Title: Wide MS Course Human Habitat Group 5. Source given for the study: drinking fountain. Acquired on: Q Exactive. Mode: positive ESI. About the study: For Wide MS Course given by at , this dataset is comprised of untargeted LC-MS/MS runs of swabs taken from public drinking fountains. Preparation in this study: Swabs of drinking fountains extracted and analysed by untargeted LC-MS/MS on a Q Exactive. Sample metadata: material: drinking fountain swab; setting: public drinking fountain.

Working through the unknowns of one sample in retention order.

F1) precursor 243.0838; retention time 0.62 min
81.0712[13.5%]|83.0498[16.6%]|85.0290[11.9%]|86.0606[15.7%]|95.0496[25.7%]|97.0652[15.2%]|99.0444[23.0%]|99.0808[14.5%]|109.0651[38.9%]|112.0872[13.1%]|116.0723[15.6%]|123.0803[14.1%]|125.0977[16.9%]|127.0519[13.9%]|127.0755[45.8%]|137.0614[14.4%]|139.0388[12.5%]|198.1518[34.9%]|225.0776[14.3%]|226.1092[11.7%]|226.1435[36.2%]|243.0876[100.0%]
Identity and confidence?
Fragments with one fitting formula: 127.0755 C7H11O2+, 99.0808 C6H11O+, 99.0444 C5H7O2+, 97.0652 C6H9O+, 86.0606 C4H8NO+, 85.0290 C4H5O2+, 83.0498 C5H7O+.

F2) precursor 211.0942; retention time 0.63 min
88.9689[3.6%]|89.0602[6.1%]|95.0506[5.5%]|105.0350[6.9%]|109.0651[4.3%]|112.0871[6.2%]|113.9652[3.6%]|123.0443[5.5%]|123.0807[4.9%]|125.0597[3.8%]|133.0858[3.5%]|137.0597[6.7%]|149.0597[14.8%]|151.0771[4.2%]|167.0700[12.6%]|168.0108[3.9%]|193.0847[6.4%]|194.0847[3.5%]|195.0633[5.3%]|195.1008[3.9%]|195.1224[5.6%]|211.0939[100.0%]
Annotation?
Tentative composition C9H16NaO4+. Another ion of the same compound would help confirm this.

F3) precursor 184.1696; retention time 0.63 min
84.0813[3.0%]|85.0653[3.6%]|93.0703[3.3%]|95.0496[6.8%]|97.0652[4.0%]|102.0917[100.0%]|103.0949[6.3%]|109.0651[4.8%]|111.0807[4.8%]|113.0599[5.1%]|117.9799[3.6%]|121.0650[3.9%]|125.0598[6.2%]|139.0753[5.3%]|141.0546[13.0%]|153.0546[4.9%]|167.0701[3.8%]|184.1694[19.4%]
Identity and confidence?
C11H22NO+; most likely C11H21NO as [M+H]+. No structure assigned. (p = 0.75).
Annotated peaks: m/z 95.0496 C6H7O+ (loss of C5H15N); m/z 97.0652 C6H9O+ (loss of C5H13N); m/z 102.0917 C5H12NO+ (loss of C6H10); m/z 111.0807 C7H11O+ (loss of C4H11N); m/z 184.1694 C11H22NO+ (precursor)

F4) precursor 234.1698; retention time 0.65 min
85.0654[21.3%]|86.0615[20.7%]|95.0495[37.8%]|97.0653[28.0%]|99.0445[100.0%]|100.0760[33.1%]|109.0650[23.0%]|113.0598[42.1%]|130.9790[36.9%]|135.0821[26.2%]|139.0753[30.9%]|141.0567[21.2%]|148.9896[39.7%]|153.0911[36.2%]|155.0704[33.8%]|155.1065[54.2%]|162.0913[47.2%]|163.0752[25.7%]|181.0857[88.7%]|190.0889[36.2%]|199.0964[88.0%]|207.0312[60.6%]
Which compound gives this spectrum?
Tentative composition C11H24NO4+. Much of the strong signal is not assigned to this ion.

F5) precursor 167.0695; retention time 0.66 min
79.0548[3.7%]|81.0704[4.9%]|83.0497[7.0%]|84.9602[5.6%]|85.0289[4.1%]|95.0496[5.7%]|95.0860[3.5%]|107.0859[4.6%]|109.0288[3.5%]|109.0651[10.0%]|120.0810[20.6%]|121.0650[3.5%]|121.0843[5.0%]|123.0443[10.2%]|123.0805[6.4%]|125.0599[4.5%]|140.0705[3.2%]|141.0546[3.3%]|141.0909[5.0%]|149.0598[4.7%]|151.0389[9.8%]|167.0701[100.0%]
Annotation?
Precursor loses H2O to 149.0598, C2H2O to 125.0599, CH2O2 to 121.0650, C3H2O3 to 81.0704. Fragments with one fitting formula: 141.0546 C7H9O3+, 125.0599 C7H9O2+, 123.0443 C7H7O2+, 121.0650 C8H9O+, 109.0651 C7H9O+, 109.0288 C6H5O2+, 107.0859 C8H11+, 95.0860 C7H11+, 95.0496 C6H7O+, 85.0289 C4H5O2+, 83.0497 C5H7O+, 81.0704 C6H9+, 79.0548 C6H7+.

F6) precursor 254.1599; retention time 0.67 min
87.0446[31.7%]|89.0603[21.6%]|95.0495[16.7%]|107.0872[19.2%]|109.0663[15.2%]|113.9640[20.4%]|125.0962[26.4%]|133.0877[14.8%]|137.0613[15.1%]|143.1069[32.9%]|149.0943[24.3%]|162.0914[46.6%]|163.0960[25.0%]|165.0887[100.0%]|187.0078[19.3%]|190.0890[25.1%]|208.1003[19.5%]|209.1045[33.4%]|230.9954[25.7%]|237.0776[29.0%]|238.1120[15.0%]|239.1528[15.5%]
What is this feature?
The ion is C10H24NO6+. This scan alone may not settle the call. Much of the strong signal is not assigned to this ion.

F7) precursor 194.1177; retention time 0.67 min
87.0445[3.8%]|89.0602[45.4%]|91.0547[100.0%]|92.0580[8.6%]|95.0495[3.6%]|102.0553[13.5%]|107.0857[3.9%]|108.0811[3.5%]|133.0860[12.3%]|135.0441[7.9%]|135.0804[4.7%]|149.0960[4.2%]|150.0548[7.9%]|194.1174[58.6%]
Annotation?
C11H16NO2+; most likely C11H15NO2 as [M+H]+. No structure assigned. (p = 0.84).
Annotated peaks: m/z 91.0547 C7H7+; m/z 102.0553 C4H8NO2+ (loss of C7H8); m/z 135.0441 C8H7O2+ (loss of C3H9N); m/z 149.0960 C10H13O+ (loss of CH3NO); m/z 150.0548 C8H8NO2+ (loss of C3H8); m/z 194.1174 C11H16NO2+ (precursor)

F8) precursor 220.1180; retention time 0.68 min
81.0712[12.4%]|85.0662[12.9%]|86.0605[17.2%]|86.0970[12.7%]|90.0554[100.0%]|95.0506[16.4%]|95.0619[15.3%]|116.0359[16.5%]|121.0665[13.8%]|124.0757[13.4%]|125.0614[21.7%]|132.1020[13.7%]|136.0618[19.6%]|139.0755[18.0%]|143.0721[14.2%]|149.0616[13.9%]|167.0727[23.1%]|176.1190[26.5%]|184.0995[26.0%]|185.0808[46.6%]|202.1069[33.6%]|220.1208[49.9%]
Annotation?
Tentatively pantothenic acid, CC(C)(CO)C(O)C(=O)NCCC(=O)O (C9H17NO5, [M+H]+). (p = 0.57).
Chance of each structure: pantothenic acid, CC(C)(CO)C(O)C(=O)NCCC(=O)O as [M+H]+ 57%; 2,10-dioxatricyclo[5.3.1.04,11]undecane-4,5,6-triol, OC1C2CCOC3OCC(O)(C1O)C32 as [M+NH4]+ 3%; not listed 40%
Annotated peaks: m/z 86.0605 C4H8NO+; m/z 86.0970 C5H12N+; m/z 90.0554 C3H8NO2+; m/z 124.0757 C7H10NO+ (loss of C2H8O4); m/z 132.1020 C6H14NO2+ (loss of C3H4O3); m/z 139.0755 C8H11O2+ (loss of CH7NO3); m/z 185.0808 C9H13O4+ (loss of H2O + NH3); m/z 202.1069 C9H16NO4+ (loss of H2O)
